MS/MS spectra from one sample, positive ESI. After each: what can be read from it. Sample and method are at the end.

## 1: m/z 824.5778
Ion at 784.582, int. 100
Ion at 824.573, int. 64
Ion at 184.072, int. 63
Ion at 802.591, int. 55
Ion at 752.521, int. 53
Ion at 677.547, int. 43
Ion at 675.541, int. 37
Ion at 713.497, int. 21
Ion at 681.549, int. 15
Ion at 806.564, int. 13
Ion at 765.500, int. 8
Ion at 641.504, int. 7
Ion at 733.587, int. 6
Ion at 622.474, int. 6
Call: A weak lead: PC 38:5;O, C46H82NO9P, [M+H]+. This scan alone may not settle the call. Estimated probability 0.63. RT = 5.2 min.
Peaks: 824.573: C46H83NO9P+ (precursor); 806.564: C46H81NO8P+ (loss of H2O); 765.500: C43H74O9P+ (loss of C3H9N); 752.521: C42H75NO8P+ (loss of C4H8O); 733.587: C45H82O5P+ (loss of CHNO4); 184.072: C5H15NO4P+

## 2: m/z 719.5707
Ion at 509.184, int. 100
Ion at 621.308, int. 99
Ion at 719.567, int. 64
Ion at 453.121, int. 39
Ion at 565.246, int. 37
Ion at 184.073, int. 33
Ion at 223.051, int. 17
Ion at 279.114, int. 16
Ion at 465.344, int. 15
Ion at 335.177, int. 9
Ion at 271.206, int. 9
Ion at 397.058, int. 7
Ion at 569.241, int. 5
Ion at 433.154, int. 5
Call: Best ion formula, uncertain: C39H80N2O7P+. Much of the strong signal is not assigned to this ion. RT = 4.9 min

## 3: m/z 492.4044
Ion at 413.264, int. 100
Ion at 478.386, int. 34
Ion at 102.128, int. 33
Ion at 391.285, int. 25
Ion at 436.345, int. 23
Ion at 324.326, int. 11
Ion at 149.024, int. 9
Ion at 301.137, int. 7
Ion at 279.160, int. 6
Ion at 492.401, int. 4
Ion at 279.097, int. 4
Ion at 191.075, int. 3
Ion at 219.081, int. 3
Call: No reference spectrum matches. No confident formula. Neutral losses: C4H8 to 436.345. Low-mass fragments fit 102.128 C6H16N+. RT = 4.4 min

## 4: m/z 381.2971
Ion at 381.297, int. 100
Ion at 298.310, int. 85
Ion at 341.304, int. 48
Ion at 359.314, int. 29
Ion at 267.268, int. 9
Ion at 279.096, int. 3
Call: Ion formula C21H42NaO4+; adduct and structure open. Another ion of the same compound would help confirm this. RT = 3.7 min

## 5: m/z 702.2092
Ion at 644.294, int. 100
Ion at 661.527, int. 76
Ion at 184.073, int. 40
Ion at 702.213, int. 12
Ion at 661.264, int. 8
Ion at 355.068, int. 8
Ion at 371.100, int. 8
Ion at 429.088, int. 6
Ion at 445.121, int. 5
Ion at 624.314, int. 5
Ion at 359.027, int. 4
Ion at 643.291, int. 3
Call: Likely siloxane background ion. This scan alone may not settle the call. Estimated probability 0.93. RT = 4.8 min

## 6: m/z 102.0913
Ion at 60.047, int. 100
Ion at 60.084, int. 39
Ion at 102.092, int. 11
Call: Best ion formula, uncertain: C5H12NO+. Much of the strong signal is not assigned to this ion. RT = 5.2 min

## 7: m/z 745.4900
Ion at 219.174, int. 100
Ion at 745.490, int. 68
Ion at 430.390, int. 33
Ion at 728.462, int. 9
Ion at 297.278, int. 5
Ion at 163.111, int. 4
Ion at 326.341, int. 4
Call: [M+NH4]+ of C44H61N3O6; best candidate, uncertain: CC(C)(C)c1cc(Cn2c(=O)n(Cc3cc(C(C)(C)C)c(O)c(C(C)(C)C)c3)c(=O)n(Cc3cc(C(C)(C)C)c(O)c(C(C)(C)C)c3)c2=O)ccc1O. Likely class: Benzene and substituted derivatives. Estimated probability 0.64. RT = 4.3 min.
Peaks: 745.490: C44H65N4O6+ (precursor); 728.462: C44H62N3O6+ (loss of NH3); 430.390: C25H52NO4+; 297.278: C19H37O2+; 219.174: C15H23O+; 163.111: C11H15O+
Structure candidates for C44H61N3O6 [M+NH4]+, most likely first: CC(C)(C)c1cc(Cn2c(=O)n(Cc3cc(C(C)(C)C)c(O)c(C(C)(C)C)c3)c(=O)n(Cc3cc(C(C)(C)C)c(O)c(C(C)(C)C)c3)c2=O)ccc1O: 0.64; other: 0.36

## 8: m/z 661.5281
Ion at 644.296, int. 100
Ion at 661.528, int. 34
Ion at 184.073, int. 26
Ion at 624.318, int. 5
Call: Ion formula C36H74N2O6P+; adduct and structure open. Much of the strong signal is not assigned to this ion. RT = 4.8 min

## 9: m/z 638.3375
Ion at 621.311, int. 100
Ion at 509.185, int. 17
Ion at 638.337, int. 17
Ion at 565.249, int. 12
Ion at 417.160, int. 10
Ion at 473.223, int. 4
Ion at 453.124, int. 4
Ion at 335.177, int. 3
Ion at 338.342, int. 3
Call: Best ion formula, uncertain: C33H54NO7P2+. Estimated probability 0.59. RT = 4.6 min.
Peaks: 638.337: C33H54NO7P2+ (precursor); 621.311: C33H51O7P2+ (loss of NH3); 565.249: C29H43O7P2+ (loss of C4H11N); 509.185: C25H35O7P2+; 417.160: C19H31O6P2+
Structure candidates for C33H50O7P2 [M+NH4]+, most likely first: CC(C)(C)c1ccc(OP2OCC3(CO2)COP(=O)(Oc2ccc(C(C)(C)C)cc2C(C)(C)C)OC3)c(C(C)(C)C)c1: 0.39; other: 0.61

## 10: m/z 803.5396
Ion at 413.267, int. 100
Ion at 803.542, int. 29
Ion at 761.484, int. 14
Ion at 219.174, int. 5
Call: Best ion formula, uncertain: C48H76NaO8+. Likely class: Steroids and steroid derivatives. Estimated probability 0.60. RT = 4.1 min

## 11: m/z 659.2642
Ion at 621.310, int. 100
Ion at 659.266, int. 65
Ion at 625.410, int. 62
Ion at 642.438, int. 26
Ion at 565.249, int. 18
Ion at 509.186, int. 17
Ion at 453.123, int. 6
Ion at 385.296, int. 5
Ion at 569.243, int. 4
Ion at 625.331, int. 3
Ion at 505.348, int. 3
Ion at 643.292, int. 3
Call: Ion formula C33H50KO7P2+; adduct and structure open. Another ion of the same compound would help confirm this. Much of the strong signal is not assigned to this ion. RT = 5.0 min

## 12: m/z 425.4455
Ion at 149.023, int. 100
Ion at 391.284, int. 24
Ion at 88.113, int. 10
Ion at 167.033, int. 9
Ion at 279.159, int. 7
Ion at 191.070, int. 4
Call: Ion formula C27H57N2O+; adduct and structure open. This scan alone may not settle the call. Much of the strong signal is not assigned to this ion. RT = 4.5 min

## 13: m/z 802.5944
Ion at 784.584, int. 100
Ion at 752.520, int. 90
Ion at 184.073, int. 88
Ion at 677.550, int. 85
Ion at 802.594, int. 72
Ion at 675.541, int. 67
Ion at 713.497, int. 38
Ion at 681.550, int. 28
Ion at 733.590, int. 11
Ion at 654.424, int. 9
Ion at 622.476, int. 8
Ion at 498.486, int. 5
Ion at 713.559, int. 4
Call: Best ion formula, uncertain: C44H85NO9P+. Estimated probability 0.58. RT = 5.2 min.
Peaks: 802.594: C44H85NO9P+ (precursor); 784.584: C44H83NO8P+ (loss of H2O); 622.476: C33H69NO7P+; 498.486: C31H64NO3+; 184.073: C5H15NO4P+

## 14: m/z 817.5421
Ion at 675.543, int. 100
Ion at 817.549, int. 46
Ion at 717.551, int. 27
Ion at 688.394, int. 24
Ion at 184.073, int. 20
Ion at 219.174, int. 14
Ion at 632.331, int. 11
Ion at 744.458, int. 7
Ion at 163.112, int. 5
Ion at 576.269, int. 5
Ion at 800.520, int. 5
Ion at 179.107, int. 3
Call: Best ion formula, uncertain: C48H73N4O7+. This scan alone may not settle the call. RT = 5.2 min

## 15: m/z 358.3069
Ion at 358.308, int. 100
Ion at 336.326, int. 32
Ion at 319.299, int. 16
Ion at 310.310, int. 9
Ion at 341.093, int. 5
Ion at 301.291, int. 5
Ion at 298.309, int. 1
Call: Best ion formula, uncertain: C22H41NNaO+. Another ion of the same compound would help confirm this. RT = 3.9 min

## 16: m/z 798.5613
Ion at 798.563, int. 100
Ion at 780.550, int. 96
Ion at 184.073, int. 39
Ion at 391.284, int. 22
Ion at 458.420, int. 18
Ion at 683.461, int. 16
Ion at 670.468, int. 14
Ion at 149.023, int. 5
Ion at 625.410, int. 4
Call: C44H81NO9P+; most likely C44H80NO9P as [M+H]+. No structure assigned. Likely class: Glycerophospholipids. Estimated probability 0.88. RT = 5.0 min.
Peaks: 798.563: C44H81NO9P+ (precursor); 780.550: C44H79NO8P+ (loss of H2O); 683.461: C38H68O8P+; 458.420: C27H56NO4+; 391.284: C24H39O4+; 184.073: C5H15NO4P+; 149.023: C8H5O3+

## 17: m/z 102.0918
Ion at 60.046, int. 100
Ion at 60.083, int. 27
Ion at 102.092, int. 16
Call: Best ion formula, uncertain: C5H12NO+. Much of the strong signal is not assigned to this ion. RT = 3.9 min

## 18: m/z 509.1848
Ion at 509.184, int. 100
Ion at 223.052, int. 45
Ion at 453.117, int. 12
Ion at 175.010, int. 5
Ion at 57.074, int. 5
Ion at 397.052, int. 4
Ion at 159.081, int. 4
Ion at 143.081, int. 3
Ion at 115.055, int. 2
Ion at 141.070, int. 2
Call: Likely metal adduct ion. Estimated probability 0.66. RT = 4.8 min

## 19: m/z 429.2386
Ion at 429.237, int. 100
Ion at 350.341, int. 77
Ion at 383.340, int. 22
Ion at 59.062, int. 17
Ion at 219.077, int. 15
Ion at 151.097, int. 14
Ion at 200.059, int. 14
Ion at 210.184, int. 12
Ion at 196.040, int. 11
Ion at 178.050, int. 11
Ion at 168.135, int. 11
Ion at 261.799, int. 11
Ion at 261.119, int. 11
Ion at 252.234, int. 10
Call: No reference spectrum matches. No confident formula. Low-mass fragments fit 59.062 C2H7N2+. RT = 4.4 min

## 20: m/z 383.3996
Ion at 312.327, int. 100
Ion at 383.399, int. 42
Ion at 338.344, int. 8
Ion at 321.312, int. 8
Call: C24H51N2O+; most likely C24H50N2O as [M+H]+. No structure assigned. Estimated probability 0.78. RT = 4.5 min.
Peaks: 383.399: C24H51N2O+ (precursor); 338.344: C22H44NO+ (loss of C2H7N); 312.327: C20H42NO+ (loss of C4H9N)

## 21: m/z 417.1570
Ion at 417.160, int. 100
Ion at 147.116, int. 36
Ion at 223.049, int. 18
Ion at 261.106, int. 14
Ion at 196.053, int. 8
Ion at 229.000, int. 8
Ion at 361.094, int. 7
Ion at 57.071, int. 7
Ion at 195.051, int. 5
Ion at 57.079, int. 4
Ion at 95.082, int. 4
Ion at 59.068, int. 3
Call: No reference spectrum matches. Ranked ion formulas (unconfirmed): C21H26N2O5P+, score 0.31; C20H25N4O4S+, score 0.11. Neutral losses: C4H8 to 361.094. Low-mass fragments fit 57.071 C4H9+. RT = 5.2 min

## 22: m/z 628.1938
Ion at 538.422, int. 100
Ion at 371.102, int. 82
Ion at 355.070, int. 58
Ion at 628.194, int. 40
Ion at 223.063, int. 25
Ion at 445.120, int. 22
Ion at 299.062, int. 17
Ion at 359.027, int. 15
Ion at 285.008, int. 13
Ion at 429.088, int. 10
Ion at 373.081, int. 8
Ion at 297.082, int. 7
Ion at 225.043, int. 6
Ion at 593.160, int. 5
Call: Likely siloxane background ion. Estimated probability 0.95. RT = 4.0 min

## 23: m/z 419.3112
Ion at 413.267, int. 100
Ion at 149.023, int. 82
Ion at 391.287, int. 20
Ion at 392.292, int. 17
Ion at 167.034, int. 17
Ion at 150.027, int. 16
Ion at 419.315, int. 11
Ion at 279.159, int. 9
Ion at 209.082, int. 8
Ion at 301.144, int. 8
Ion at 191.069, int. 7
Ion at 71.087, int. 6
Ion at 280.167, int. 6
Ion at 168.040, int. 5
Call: Ion formula C26H43O4+; adduct and structure open. Likely class: Benzene and substituted derivatives. Estimated probability 0.98. RT = 5.0 min.
Peaks: 419.315: C26H43O4+ (precursor); 391.287: C24H39O4+ (loss of C2H4); 279.159: C16H23O4+; 209.082: C11H13O4+; 191.069: C11H11O3+; 167.034: C8H7O4+; 149.023: C8H5O3+; 71.087: C5H11+

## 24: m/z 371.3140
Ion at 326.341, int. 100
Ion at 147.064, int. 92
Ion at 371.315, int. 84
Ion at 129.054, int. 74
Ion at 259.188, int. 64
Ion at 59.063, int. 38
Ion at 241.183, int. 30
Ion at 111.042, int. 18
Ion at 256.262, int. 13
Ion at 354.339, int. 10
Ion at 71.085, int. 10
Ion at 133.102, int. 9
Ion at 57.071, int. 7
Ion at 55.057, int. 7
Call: C22H43O4+; most likely C22H42O4 as [M+H]+. No structure assigned. Likely class: Fatty Acyls. Estimated probability 0.99. RT = 4.2 min.
Peaks: 371.315: C22H43O4+ (precursor); 259.188: C14H27O4+; 147.064: C6H11O4+; 133.102: C10H13+; 129.054: C6H9O3+; 71.085: C5H11+; 57.071: C4H9+
Structure candidates for C22H42O4 [M+H]+, most likely first: Di(2-ethylhexyl) adipate, CCCCC(CC)COC(=O)CCCCC(=O)OCC(CC)CCCC: 0.30; Dioctyl adipate, CCCCCCCCOC(=O)CCCCC(=O)OCCCCCCCC: 0.11; other: 0.59

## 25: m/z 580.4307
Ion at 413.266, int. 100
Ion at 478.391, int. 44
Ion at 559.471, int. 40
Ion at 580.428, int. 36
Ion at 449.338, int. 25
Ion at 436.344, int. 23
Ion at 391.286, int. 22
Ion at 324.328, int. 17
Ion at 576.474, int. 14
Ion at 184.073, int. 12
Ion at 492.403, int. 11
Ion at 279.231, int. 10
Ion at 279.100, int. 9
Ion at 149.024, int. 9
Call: A weak lead: PC O-22:0, C30H62NO7P, [M+H]+. Estimated probability 0.56. RT = 4.4 min.
Peaks: 580.428: C30H63NO7P+ (precursor); 492.403: C30H54NO4+ (loss of H9O3P); 478.391: C29H52NO4+; 449.338: C24H50O5P+; 413.266: C19H42O7P+; 324.328: C21H42NO+; 279.231: C18H31O2+; 184.073: C5H15NO4P+; 149.024: C8H5O3+

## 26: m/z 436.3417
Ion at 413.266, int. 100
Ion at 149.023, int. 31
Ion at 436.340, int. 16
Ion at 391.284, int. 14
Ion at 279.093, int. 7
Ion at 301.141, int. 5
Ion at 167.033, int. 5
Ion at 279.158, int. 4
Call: Ion formula C26H46NO4+; adduct and structure open. This scan alone may not settle the call. Much of the strong signal is not assigned to this ion. RT = 5.1 min

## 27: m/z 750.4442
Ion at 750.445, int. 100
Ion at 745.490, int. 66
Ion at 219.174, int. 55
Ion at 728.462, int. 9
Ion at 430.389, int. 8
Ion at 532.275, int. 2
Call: Best ion formula, uncertain: C44H61N3NaO6+. RT = 4.3 min

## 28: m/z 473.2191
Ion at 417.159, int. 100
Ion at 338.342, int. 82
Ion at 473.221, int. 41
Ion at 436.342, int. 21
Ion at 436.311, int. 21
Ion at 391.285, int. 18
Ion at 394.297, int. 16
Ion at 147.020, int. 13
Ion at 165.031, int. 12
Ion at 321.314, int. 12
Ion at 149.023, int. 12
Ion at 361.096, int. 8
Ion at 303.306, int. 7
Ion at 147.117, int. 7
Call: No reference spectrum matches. No confident formula. Neutral losses: C4H8 to 417.159. Low-mass fragments fit 147.117 C11H15+. RT = 4.6 min

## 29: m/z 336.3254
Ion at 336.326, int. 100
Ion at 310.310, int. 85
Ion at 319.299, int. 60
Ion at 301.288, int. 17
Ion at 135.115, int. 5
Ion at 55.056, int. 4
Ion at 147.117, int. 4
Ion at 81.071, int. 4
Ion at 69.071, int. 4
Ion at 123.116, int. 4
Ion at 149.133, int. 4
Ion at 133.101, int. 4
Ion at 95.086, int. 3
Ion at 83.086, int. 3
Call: Best ion formula, uncertain: C22H42NO+. This scan alone may not settle the call. Estimated probability 0.90. RT = 3.9 min.
Peaks: 336.326: C22H42NO+ (precursor); 319.299: C22H39O+ (loss of NH3); 310.310: C20H40NO+ (loss of C2H2); 301.288: C22H37+ (loss of H2O + NH3); 149.133: C11H17+; 147.117: C11H15+; 135.115: C10H15+; 133.101: C10H13+; 123.116: C9H15+; 81.071: C6H9+; 69.071: C5H9+

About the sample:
Run type: pooled QC
Title: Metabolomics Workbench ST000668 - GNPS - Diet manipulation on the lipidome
